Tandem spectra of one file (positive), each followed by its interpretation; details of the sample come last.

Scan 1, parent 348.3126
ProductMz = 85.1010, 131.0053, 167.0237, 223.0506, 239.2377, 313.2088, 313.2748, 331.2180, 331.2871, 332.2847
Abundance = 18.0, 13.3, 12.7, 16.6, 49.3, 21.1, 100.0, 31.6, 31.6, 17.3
ion = C6H13+, -, -, -, C16H31O+, -, C19H37O3+ (loss of H2O + NH3), -, C19H39O4+ (loss of NH3), -
ID: Probably MG 16:0, C19H38O4, as [M+NH4]+. Retention 581 s.

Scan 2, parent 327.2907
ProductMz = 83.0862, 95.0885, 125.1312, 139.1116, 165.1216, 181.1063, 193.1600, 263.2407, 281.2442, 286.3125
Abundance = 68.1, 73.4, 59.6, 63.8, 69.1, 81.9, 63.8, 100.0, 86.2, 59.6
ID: Best ion formula, uncertain: C20H39O3+. Some main peaks are unassigned, so the spectrum may be mixed. Retention 581 s.

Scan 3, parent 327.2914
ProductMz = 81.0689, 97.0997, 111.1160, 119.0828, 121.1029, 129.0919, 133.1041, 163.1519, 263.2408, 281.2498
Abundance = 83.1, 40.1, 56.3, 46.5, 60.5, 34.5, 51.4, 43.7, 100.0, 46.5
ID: Best ion formula, uncertain: C20H39O3+. Some main peaks are unassigned, so the spectrum may be mixed. Retention 583 s.

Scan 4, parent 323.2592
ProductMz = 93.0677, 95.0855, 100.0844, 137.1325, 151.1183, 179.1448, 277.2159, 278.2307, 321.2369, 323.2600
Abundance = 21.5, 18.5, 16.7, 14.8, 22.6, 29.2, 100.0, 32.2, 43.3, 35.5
ion = -, C7H11+, -, C10H17+, -, C12H19O+, C18H29O2+ (loss of C2H6O), -, -, C20H35O3+ precursor
ID: Best ion formula, uncertain: C20H35O3+. Retention 588 s.
Structure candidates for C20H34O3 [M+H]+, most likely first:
CCCCCc1oc(CCCCCCCCC(=O)O)c(C)c1C: 7%
ethyl 8-(5-hexylfuran-2-yl)octanoate, CCCCCCc1ccc(CCCCCCCC(=O)OCC)o1: 4%
not listed: 89%

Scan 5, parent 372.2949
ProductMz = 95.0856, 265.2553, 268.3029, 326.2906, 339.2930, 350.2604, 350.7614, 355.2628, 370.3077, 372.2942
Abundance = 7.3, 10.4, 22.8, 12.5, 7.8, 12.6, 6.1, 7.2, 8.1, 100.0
ion = C7H11+, C18H33O+, C18H38N+, C20H40NS+ (loss of CH2O2), -, -, -, -, -, C21H42NO2S+ precursor
ID: Ion C21H42NO2S+, likely [M+H]+ of C21H41NO2S; structure open. Likely class: Carboxylic acids and derivatives. A better scan would help confirm this. Retention 588 s.
Structure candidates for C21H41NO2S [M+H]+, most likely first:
CCCCCCCCCCCCCCCCCC1NC(C(=O)O)CS1 (in silico): 13%
2-(octadec-9-enylamino)-3-sulfanylpropanoic acid, CCCCCCCCC=CCCCCCCCCNC(CS)C(=O)O: 3%
not listed: 84%

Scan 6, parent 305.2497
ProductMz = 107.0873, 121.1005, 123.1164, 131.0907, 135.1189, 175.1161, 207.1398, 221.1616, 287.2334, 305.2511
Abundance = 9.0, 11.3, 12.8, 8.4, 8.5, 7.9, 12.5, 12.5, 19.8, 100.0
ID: The ion is C20H33O2+. Retention 589 s.

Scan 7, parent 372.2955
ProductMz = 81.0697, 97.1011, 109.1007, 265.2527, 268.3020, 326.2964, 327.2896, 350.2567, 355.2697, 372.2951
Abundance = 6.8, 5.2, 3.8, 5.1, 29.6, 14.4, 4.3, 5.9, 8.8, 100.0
ion = C6H9+, C7H13+, C8H13+, C18H33O+, C18H38N+, -, -, -, C21H39O2S+ (loss of NH3), C21H42NO2S+ precursor
ID: Ion C21H42NO2S+, likely [M+H]+ of C21H41NO2S; structure open. A better scan would help confirm this. Retention 589 s.
Structure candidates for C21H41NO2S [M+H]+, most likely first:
2-(octadec-9-enylamino)-3-sulfanylpropanoic acid, CCCCCCCCC=CCCCCCCCCNC(CS)C(=O)O: 32%
CCCCCCCCCCCCCCCCCC1NC(C(=O)O)CS1 (in silico): 4%
not listed: 64%

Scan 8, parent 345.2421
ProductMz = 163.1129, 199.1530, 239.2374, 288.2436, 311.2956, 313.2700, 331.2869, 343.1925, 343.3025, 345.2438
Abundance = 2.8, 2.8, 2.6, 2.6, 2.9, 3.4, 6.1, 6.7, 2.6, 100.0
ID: Best ion formula, uncertain: C22H33O3+. A better scan would help confirm this. Retention 589 s.

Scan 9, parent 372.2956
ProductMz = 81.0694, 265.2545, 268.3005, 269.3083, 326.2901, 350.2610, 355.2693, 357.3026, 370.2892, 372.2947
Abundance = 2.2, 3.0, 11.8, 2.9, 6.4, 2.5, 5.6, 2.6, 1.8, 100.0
ion = C6H9+, C18H33O+, C18H38N+, -, C20H40NS+ (loss of CH2O2), -, C21H39O2S+ (loss of NH3), -, -, C21H42NO2S+ precursor
ID: Ion C21H42NO2S+, likely [M+H]+ of C21H41NO2S; structure open. Likely class: Carboxylic acids and derivatives. Retention 590 s.
Structure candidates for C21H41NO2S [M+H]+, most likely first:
CCCCCCCCCCCCCCCCCC1NC(C(=O)O)CS1 (in silico): 16%
2-(octadec-9-enylamino)-3-sulfanylpropanoic acid, CCCCCCCCC=CCCCCCCCCNC(CS)C(=O)O: 4%
not listed: 80%

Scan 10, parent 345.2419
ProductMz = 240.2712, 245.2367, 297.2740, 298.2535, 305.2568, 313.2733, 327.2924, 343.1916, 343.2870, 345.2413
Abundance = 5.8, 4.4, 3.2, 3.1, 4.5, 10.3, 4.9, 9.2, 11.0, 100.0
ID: Best ion formula, uncertain: C22H33O3+. A better scan would help confirm this. Retention 590 s.

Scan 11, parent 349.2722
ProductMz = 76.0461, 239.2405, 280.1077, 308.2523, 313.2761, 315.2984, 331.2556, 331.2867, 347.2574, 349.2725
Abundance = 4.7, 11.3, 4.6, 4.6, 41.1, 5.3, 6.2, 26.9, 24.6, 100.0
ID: The ion is C20H38NaO3+. Another ion of the same compound would help confirm this. Retention 592 s.

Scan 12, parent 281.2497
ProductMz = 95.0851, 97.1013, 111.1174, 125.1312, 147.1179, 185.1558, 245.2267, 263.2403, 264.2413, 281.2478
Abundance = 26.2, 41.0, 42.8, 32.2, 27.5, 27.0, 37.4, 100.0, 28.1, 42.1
ion = C7H11+, C7H13+, C8H15+, C9H17+, C11H15+, C11H21O2+ (loss of C7H12), C18H29+ (loss of 2 H2O), C18H31O+ (loss of H2O), -, C18H33O2+ precursor
ID: Tentatively the lipid FA 18:2 (C18H32O2, [M+H]+). Retention 594 s.

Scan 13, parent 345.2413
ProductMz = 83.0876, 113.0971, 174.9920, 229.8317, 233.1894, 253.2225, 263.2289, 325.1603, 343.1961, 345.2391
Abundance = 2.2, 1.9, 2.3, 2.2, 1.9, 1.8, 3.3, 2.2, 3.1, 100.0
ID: Best ion formula, uncertain: C22H33O3+. A better scan would help confirm this. Retention 595 s.

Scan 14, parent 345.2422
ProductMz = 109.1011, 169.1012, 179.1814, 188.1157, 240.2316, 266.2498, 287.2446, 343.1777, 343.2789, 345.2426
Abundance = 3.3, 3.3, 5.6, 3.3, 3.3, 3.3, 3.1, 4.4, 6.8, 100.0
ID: The ion is C20H34NaO3+. Another ion of the same compound would help confirm this. Retention 596 s.

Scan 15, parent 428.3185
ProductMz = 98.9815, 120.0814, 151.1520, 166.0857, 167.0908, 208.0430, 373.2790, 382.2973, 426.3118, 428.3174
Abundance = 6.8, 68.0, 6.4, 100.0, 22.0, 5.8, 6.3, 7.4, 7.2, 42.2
ion = -, C8H10N+, -, C9H12NO2+, -, -, -, -, -, C27H42NO3+ precursor
ID: Probably FA 18:2 amide of phenylalanine, C27H41NO3, as [M+H]+. Retention 596 s.

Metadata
Source: Mus musculus
MS platform: maXis
This injection: time: 11 months; antibiotics: none; material: feces; treatment: high-fat diet; method: reverse phase C18, ESI positive, maXis Impact HD; strain: C57Bl/6; extract: ethanol-water (9:1); health: SI, NASH, obese
Study: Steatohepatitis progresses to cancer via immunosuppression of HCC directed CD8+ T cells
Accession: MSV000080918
